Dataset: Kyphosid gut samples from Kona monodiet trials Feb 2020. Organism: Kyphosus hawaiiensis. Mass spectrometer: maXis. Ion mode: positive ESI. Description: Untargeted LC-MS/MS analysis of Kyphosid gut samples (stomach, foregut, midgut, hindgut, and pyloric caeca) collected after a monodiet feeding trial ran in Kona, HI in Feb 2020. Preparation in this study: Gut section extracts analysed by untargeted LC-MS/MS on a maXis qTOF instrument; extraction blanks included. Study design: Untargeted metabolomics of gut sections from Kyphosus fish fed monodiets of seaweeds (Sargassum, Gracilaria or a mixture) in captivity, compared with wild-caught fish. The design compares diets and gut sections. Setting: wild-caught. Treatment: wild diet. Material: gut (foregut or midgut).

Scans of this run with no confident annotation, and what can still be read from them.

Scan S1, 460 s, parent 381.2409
381.241 100 C23H34NaO3+ (precursor)
174.128 26
147.078 28 C8H12NaO+
143.085 24 C11H11+
131.085 36 C10H11+
112.998 23
105.069 31 C8H9+
81.069 25 C6H9+
Call: Tentatively Pregnenolone acetate, CC(=O)OC1CCC2(C)C(=CCC3C2CCC2(C)C(C(C)=O)CCC32)C1 (C23H34O3, [M+Na]+). Confidence 0.55.
Ranked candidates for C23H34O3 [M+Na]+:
Pregnenolone acetate, CC(=O)OC1CCC2(C)C(=CCC3C2CCC2(C)C(C(C)=O)CCC32)C1 55%
none of these 45%

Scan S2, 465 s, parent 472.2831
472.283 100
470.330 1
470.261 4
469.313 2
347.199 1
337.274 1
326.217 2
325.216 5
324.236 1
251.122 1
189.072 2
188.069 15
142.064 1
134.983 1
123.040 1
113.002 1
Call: Ion formula C29H39NNaO3+; adduct and structure open. Another ion of the same compound would help confirm this.

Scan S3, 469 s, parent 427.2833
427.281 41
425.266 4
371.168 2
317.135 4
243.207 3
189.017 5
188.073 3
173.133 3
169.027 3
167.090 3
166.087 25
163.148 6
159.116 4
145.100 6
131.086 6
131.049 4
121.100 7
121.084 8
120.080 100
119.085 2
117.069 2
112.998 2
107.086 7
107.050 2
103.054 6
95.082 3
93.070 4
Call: Low-mass fragments fit 166.087 C9H12NO2+, 163.148 C12H19+, 145.100 C11H13+, 131.086 C10H11+, 120.080 C8H10N+, 107.086 C8H11+, 103.054 C8H7+.

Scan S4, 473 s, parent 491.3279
491.323 2 C31H43N2O3+ (precursor)
489.369 2
489.310 6
488.365 13
461.209 2
287.240 2
205.097 8 C11H13N2O2+
189.074 9
188.071 100 C11H10NO2+
170.059 4
161.131 3
159.092 22 C10H11N2+
147.116 3
147.064 3
146.060 21 C9H8NO+
144.083 3
132.082 6
131.086 2
130.066 5 C9H8N+
118.065 3
105.069 2
Call: Tentatively the lipid FA 20:4 amide of tryptophan (C31H42N2O3, [M+H]+). Confidence 0.56.

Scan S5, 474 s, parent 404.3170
287.238 33 C20H31O+ (C5H11NO2 lost)
269.226 12 C20H29+ (C5H13NO3 lost)
203.180 23
189.164 14 C14H21+
185.132 16 C14H17+
175.150 15
175.112 8 C12H15O+
171.117 16 C13H15+
166.088 29
161.132 15 C12H17+
159.117 13 C12H15+
157.101 17 C12H13+
147.117 22 C11H15+
145.102 18 C11H13+
143.085 15 C11H11+
133.101 32 C10H13+
131.086 24 C10H11+
129.070 10 C10H9+
121.100 21 C9H13+
120.081 100 C8H10N+
119.085 41 C9H11+
118.086 42 C5H12NO2+
107.084 15
105.069 47 C8H9+
95.085 19 C7H11+
93.069 14 C7H9+
91.054 39 C7H7+
79.055 14 C6H7+
Call: [M+H]+ of C25H41NO3; probably Phe-C16:0, CCCCCCCCCCCCCCCC(=O)NC(Cc1ccccc1)C(=O)O or a near isomer. Likely class: Carboxylic acids and derivatives. Confidence 0.74.
Ranked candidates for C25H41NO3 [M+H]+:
Phe-C16:0, CCCCCCCCCCCCCCCC(=O)NC(Cc1ccccc1)C(=O)O 24%
none of these 76%

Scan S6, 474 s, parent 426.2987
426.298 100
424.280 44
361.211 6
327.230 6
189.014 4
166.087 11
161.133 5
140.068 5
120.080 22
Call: Ion formula probably C25H41NNaO3+.

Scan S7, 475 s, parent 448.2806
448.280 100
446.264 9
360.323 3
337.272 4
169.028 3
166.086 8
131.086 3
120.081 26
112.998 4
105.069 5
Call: Low-mass fragments fit 131.086 C10H11+, 120.081 C8H10N+, 105.069 C8H9+. Ranked ion formulas (unconfirmed): C24H38N3O5+, score 0.19.

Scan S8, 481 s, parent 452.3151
452.313 55 C29H42NO3+ (precursor)
450.322 8
449.284 6
171.117 9 C13H15+
169.027 5
166.087 48 C9H12NO2+
147.118 6
140.068 6
133.101 17 C10H13+
131.051 5
126.022 5
121.083 9
120.081 100 C8H10N+
119.085 9 C9H11+
112.998 10
105.071 5
Call: Tentatively the lipid FA 20:4 amide of phenylalanine (C29H41NO3, [M+H]+). Confidence 0.69.

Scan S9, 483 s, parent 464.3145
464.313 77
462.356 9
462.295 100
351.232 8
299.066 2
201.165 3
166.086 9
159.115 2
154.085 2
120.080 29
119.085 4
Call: Ion formula probably C28H43NNaO3+. Another ion of the same compound would help confirm this.

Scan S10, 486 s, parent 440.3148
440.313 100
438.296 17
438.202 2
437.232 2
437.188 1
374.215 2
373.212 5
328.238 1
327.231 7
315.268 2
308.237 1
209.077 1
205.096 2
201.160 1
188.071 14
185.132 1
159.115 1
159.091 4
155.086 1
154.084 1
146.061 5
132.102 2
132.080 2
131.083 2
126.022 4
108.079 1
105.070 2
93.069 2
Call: Ion formula C26H43NNaO3+; adduct and structure open. Another ion of the same compound would help confirm this.

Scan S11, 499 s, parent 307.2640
307.265 11 C20H35O2+ (precursor)
195.137 6 C12H19O2+ (C8H16 lost)
187.148 11
177.164 8 C13H21+ (C7H14O2 lost)
173.132 15
163.147 7
163.113 8 C11H15O+ (C9H20O lost)
159.118 14
149.134 16
147.118 14 C11H15+ (C9H20O2 lost)
145.100 22 C11H13+ (C9H22O2 lost)
137.135 6
135.117 28 C10H15+ (C10H20O2 lost)
133.101 11 C10H13+ (C10H22O2 lost)
131.084 15
123.116 14 C9H15+ (C11H20O2 lost)
121.101 22 C9H13+ (C11H22O2 lost)
119.086 8 C9H11+ (C11H24O2 lost)
109.101 56 C8H13+ (C12H22O2 lost)
107.085 25 C8H11+
105.069 8 C8H9+
96.088 8
95.085 100 C7H11+
93.069 25 C7H9+
91.054 8 C7H7+
83.085 7 C6H11+
81.069 72 C6H9+
79.054 18 C6H7+
Call: Likely formula C20H34O2 ([M+H]+, ion C20H35O2+). Confidence 0.81.

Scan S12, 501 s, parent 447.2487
447.248 100 C20H41NaO7P+ (precursor)
429.237 7 C20H39NaO6P+ (H2O lost)
353.266 12 C19H38NaO4+ (CH3O3P lost)
314.282 15
313.274 58 C19H37O3+ (CH4NaO4P lost)
209.017 14
159.116 7 C12H15+
157.099 7
134.982 51 CH5NaO4P+
132.101 10
91.055 5
86.094 5
Call: Tentatively CCCCCCCCCCCCCCCC(=O)OCC(O)COP(=O)(O)OC or a related isomer (C20H41O7P, [M+Na]+). Likely class: Glycerophospholipids. Confidence 0.55.
Ranked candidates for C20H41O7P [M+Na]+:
CCCCCCCCCCCCCCCC(=O)OCC(O)COP(=O)(O)OC 55%
CCCCCCCCCCCCCCCC(=O)OC(CO)COP(=O)(O)OC (in silico) 4%
none of these 41%

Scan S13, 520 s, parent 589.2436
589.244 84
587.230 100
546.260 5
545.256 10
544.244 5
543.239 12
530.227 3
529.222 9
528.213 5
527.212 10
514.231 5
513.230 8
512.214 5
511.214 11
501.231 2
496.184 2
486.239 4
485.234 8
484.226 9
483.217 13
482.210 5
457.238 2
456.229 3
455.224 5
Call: Ion formula probably C35H33N4O5+.

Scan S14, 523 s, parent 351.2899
351.290 100 C22H39O3+ (precursor)
334.285 8 C22H38O2+•
333.278 33 C22H37O2+ (H2O lost)
305.284 9 C21H37O+ (CH2O2 lost)
281.213 5
277.220 5
264.266 3
184.072 6
181.158 4 C12H21O+ (C10H18O2 lost)
179.143 16 C12H19O+ (C10H20O2 lost)
167.144 17 C11H19O+ (C11H20O2 lost)
163.148 8 C12H19+ (C10H20O3 lost)
153.125 3
151.147 3 C11H19+
149.132 9 C11H17+
135.117 4 C10H15+
123.117 6 C9H15+
123.080 9 C8H11O+
121.101 10 C9H13+
119.085 6 C9H11+
111.079 4 C7H11O+
109.101 7 C8H13+
109.065 6 C7H9O+
107.084 18 C8H11+
97.063 5
95.085 13 C7H11+
93.069 6 C7H9+
81.068 6
Call: Tentatively 3,4-Dimethyl-5-pentyl-2-furanundecanoic acid, CCCCCc1oc(CCCCCCCCCCC(=O)O)c(C)c1C or a related isomer (C22H38O3, [M+H]+). Confidence 0.52.
Ranked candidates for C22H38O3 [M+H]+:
3,4-Dimethyl-5-pentyl-2-furanundecanoic acid, CCCCCc1oc(CCCCCCCCCCC(=O)O)c(C)c1C 41%
11-(5-hexyl-4-methylfuran-2-yl)undecanoic acid, CCCCCCc1oc(CCCCCCCCCCC(=O)O)cc1C 4%
none of these 55%

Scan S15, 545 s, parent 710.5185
710.518 100 C38H73NNaO9+ (precursor)
548.469 1
484.323 1 C24H47NNaO7+
Call: Tentatively the lipid HexCer 32:1;O3 (C38H73NO9, [M+Na]+). Another ion of the same compound would help confirm this. Confidence 0.63.

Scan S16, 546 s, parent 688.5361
671.529 2
670.525 4
509.477 5
508.473 13 C32H62NO3+ (C6H12O6 lost)
492.476 5 C32H62NO2+ (C6H12O7 lost)
491.466 8
490.463 21 C32H60NO2+ (C6H14O7 lost)
479.467 2
478.463 8 C31H60NO2+
283.284 3
282.279 11 C18H36NO+
266.280 3
265.273 21
264.269 100 C18H34N+
253.273 4
252.270 22
244.227 4
184.074 5
Call: Tentatively the lipid HexCer 32:1;O3 (C38H73NO9, [M+H]+). Confidence 0.68.

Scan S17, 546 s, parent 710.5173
710.518 100 C38H73NNaO9+ (precursor)
548.465 1 C32H63NNaO4+ (C6H10O5 lost)
484.323 1 C24H47NNaO7+
Call: Tentatively the lipid HexCer 32:1;O3 (C38H73NO9, [M+Na]+). Another ion of the same compound would help confirm this. Confidence 0.62.

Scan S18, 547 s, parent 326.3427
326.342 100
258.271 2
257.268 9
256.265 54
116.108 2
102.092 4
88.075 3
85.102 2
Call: Ion formula C21H44NO+; adduct and structure open. This scan alone may not settle the call.

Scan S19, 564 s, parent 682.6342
682.634 9 C42H84NO5+ (precursor)
679.458 4
666.638 9
665.625 47
664.625 78 C42H82NO4+ (H2O lost)
648.617 3
647.617 9
646.618 19
628.609 4
624.438 4
425.378 4
424.377 9 C26H50NO3+
347.098 5
319.298 4 C22H39O+
318.302 5
308.293 4
301.296 14
300.290 40 C18H38NO2+
283.283 23
282.280 100 C18H36NO+
270.282 3
266.263 7
265.266 12
264.269 46 C18H34N+
252.269 12 C17H34N+
184.074 7
125.137 3
95.083 5
Call: Tentatively the lipid Cer 42:1;O4 (C42H83NO5, [M+H]+). Confidence 0.51.
